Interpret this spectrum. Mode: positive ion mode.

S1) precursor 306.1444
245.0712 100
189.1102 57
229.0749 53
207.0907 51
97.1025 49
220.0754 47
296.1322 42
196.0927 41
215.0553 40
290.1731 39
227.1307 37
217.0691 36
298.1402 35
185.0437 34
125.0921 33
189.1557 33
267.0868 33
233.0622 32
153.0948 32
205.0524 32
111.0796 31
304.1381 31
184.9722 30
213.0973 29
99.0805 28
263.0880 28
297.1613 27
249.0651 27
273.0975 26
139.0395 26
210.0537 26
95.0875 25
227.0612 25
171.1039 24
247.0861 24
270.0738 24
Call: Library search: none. Candidate ion formulas, none certain: C15H20N3O4+, score 0.11. By mass alone: 97.1025 C7H13+, 95.0875 C7H11+. Elutes at 321 s.

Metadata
Instrument: maXis
Sample: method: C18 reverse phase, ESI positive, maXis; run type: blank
Project: Shiseido skin samples
